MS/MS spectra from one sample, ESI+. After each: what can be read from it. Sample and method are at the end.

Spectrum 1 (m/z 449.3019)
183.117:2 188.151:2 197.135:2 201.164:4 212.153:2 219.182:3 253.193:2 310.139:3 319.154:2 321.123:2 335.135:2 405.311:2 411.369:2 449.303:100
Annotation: Ion formula C28H42NaO3+; adduct and structure open. This ion alone may not settle the call. Elutes at 489 s.

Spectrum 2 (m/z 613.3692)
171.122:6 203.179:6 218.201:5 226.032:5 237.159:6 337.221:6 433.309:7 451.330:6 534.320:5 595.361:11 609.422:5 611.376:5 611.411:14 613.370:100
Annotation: Tentative composition C34H54NaO8+. This scan alone may not settle the call. Elutes at 455 s.

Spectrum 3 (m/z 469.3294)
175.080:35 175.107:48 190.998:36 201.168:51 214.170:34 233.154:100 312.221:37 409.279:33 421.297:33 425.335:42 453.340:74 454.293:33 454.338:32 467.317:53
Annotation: Tentative composition C30H45O4+. This scan alone may not settle the call. Much of the strong signal is not assigned to this ion. Elutes at 386 s.

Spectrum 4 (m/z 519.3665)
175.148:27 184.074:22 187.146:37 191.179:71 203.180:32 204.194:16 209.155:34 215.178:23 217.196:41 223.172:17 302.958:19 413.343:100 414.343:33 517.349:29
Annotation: Ion formula C31H51O6+; adduct and structure open. Elutes at 461 s.

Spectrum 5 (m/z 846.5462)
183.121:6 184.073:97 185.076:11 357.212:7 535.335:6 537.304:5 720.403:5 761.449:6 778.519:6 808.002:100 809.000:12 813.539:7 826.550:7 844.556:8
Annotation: Tentative composition C44H81NO12P+. Much of the strong signal is not assigned to this ion. Elutes at 456 s.

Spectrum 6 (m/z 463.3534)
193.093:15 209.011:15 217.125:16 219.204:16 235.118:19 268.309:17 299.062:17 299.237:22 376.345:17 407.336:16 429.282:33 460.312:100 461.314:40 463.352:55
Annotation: Ion formula C30H48NaO2+; adduct and structure open. This ion alone may not settle the call. Much of the strong signal is not assigned to this ion. Elutes at 491 s.

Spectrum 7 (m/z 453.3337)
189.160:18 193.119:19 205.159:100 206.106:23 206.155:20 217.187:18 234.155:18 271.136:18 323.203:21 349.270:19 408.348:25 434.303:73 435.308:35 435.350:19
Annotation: Tentative composition C30H45O3+. This scan alone may not settle the call. Much of the strong signal is not assigned to this ion. Elutes at 412 s.

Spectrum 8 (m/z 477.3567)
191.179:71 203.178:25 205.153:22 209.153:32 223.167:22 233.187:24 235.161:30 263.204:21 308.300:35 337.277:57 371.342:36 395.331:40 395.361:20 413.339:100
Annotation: Ion formula C29H49O5+; adduct and structure open. Much of the strong signal is not assigned to this ion. Elutes at 384 s.

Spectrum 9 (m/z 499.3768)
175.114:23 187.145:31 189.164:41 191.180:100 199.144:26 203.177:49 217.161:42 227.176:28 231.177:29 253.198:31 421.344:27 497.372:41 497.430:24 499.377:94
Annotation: Tentative composition C32H51O4+. Much of the strong signal is not assigned to this ion. Elutes at 474 s.

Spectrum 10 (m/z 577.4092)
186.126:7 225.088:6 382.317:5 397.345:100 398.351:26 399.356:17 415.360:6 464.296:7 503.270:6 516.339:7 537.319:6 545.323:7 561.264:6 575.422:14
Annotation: Tentative composition C34H57O7+. Elutes at 465 s.
Candidates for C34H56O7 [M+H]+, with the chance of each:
CC1CCC2(CC3CC4C5CCC6CC(OC7OC(CO)C(O)C(O)C7O)CCC6(C)C5CCC4(C)C3C2C)OC1 (0.18)
CC(C)C(C)CCC(C)C1CCC2C3CC=C4CC(OC5OC(CO)C(O)C(O)C5O)CCC4(C)C3C(=O)CC12C (0.13)
not listed (0.69)
Annotated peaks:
397.345 C28H45O+ loss of C6H12O6

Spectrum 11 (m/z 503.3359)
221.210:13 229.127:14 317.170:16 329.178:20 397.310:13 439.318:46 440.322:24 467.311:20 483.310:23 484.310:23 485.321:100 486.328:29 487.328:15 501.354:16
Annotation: Tentative composition C30H47O6+. Elutes at 388 s.

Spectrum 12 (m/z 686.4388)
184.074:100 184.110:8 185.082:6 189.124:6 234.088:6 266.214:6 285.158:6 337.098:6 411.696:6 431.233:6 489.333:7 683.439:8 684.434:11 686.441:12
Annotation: Tentative composition C36H65NO9P+. Elutes at 437 s.
Annotated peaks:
184.074 C5H15NO4P+
184.110 C6H19NO3P+
234.088 C9H17NO4P+
337.098 C20H18O3P+
489.333 C26H50O6P+ loss of C10H15NO3

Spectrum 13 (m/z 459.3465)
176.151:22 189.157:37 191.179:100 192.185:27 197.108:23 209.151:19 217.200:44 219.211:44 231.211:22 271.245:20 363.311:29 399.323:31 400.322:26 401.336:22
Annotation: Ion formula C29H47O4+; adduct and structure open. Much of the strong signal is not assigned to this ion. Elutes at 503 s.

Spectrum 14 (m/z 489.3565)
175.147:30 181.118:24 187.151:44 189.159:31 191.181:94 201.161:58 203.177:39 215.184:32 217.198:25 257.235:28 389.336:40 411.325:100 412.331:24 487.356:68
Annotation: Ion formula C30H49O5+; adduct and structure open. Much of the strong signal is not assigned to this ion. Elutes at 459 s.

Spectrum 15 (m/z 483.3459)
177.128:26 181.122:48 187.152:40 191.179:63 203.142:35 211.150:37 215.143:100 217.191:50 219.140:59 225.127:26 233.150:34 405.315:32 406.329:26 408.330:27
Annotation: Ion formula C31H47O4+; adduct and structure open. Much of the strong signal is not assigned to this ion. Elutes at 495 s.

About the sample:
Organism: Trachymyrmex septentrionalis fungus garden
Instrument: maXis
Method: C18 reversed phase, ESI, maXis Q-TOF
Extract: dichloromethane/methanol
Material: fungus garden
Title: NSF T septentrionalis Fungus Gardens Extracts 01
